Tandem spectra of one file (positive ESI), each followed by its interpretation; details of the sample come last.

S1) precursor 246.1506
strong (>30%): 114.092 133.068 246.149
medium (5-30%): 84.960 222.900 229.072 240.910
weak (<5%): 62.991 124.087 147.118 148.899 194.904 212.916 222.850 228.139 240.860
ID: Tentative composition C15H20NO2+. Observed at 68 s.

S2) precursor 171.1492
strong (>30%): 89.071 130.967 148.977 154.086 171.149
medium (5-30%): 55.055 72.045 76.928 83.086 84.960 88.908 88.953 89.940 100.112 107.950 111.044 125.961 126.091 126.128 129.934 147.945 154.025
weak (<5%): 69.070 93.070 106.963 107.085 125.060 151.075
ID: Neutral losses: CH3NO to 126.128, C2H7N to 126.091. Ion formula C9H19N2O+; adduct and structure open. This scan alone may not settle the call. Much of the strong signal is not assigned to this ion. Observed at 61 s.

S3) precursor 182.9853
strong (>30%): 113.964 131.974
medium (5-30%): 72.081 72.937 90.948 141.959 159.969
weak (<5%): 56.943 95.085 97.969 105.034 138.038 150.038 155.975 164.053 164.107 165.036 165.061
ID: Reads as inorganic or metal-containing ion. Estimated probability 0.80. Observed at 64 s.

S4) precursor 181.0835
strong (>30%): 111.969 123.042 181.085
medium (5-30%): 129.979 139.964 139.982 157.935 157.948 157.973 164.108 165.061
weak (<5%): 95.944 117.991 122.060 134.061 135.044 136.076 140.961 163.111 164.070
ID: Tentative composition C8H14NaO3+. Observed at 56 s.

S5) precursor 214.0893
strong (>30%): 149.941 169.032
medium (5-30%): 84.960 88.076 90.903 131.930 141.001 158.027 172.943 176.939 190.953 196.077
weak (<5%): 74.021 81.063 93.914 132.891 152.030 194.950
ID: Neutral losses: C2H7N to 169.032. Tentative composition C10H16NO2S+. Observed at 66 s.

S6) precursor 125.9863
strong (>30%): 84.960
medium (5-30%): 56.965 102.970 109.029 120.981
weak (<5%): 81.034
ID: Probably not a sample metabolite as such: calcium adduct ion, CaC3H4NO2+. Estimated probability 0.65. Observed at 74 s.

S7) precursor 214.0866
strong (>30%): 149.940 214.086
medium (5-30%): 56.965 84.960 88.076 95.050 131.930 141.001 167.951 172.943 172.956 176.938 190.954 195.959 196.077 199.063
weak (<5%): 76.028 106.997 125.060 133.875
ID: Neutral losses: H2O to 196.077. Fragments: 196.077 C13H10NO+, 125.060 C7H9O2+, 95.050 C6H7O+. Tentative composition C13H12NO2+. Observed at 55 s.

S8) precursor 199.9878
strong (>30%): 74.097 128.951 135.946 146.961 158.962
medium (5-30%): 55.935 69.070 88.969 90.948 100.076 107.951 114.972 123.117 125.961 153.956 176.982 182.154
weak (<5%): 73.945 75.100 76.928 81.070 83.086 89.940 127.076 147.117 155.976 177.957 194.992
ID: Reads as inorganic or metal-containing ion. Estimated probability 0.80. Observed at 56 s.

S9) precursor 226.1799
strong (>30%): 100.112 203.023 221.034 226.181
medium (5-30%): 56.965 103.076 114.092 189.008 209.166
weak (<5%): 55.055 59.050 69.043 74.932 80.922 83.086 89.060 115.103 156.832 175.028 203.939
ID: Tentative composition C13H24NO2+. This scan alone may not settle the call. Observed at 76 s.

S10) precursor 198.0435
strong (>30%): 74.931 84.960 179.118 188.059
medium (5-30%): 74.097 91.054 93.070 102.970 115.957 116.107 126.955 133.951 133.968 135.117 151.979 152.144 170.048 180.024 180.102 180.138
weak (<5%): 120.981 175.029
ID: Probably not a sample metabolite as such: calcium adduct ion, CaC7H12NO3+. Estimated probability 0.64. Observed at 65 s.

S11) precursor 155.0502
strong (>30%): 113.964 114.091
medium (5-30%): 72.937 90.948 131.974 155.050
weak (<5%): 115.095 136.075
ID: Ion formula C6H12NaOS+; adduct and structure open. This ion alone may not settle the call. Much of the strong signal is not assigned to this ion. Observed at 62 s.

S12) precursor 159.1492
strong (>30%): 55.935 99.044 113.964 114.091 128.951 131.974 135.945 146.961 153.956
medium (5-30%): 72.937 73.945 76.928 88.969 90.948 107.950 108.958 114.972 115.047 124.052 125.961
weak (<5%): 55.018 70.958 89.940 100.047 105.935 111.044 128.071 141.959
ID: Reads as inorganic or metal-containing ion. Estimated probability 0.80. Observed at 58 s.

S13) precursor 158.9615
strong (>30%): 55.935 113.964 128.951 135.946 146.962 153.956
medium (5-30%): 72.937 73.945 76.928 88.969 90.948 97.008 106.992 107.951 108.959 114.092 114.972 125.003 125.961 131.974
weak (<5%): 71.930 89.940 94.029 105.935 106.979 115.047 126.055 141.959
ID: Reads as inorganic or metal-containing ion. Estimated probability 0.80. Observed at 69 s.

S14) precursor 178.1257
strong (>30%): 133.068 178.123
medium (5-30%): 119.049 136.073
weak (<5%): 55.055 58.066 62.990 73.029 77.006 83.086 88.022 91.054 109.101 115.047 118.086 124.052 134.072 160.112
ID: Neutral losses: C2H7N to 133.068. Fragment formulas: 119.049 C8H7O+, 83.086 C6H11+, 58.066 C3H8N+. Tentative composition C11H16NO+. Observed at 62 s.

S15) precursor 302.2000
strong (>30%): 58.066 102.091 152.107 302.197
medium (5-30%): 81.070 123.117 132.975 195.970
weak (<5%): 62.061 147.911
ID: Fragments with one fitting formula: 152.107 C9H14NO+, 123.117 C9H15+, 58.066 C3H8N+. Observed at 70 s.

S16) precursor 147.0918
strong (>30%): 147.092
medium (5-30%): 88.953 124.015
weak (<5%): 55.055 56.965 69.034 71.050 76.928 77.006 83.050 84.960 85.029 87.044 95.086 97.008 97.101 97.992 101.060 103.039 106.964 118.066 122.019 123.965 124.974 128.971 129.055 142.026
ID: Fragments with one fitting formula: 118.066 C8H8N+, 97.101 C7H13+, 55.055 C4H7+. Observed at 72 s.

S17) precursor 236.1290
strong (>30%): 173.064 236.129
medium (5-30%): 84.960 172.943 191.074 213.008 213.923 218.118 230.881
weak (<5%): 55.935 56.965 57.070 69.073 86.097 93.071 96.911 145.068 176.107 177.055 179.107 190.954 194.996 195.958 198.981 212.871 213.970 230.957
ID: Neutral losses: H2O to 218.118. Tentative composition C13H18NO3+. This scan alone may not settle the call. Observed at 75 s.

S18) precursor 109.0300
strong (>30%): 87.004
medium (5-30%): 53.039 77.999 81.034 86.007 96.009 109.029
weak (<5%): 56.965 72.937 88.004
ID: Fragments with one fitting formula: 81.034 C5H5O+, 53.039 C4H5+. Observed at 71 s.

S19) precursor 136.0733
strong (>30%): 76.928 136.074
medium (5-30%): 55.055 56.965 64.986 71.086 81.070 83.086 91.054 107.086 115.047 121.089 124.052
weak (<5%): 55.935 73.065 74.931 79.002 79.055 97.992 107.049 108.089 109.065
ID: Fragments with one fitting formula: 83.086 C6H11+, 81.070 C6H9+, 55.055 C4H7+. Observed at 58 s.

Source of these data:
Source given for the study: environmental samples
Mass spectrometer: Q Exactive
Preparation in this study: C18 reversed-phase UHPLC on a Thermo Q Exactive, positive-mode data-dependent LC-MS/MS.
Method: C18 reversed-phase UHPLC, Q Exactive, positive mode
Project: EMP 500 Metabolomics
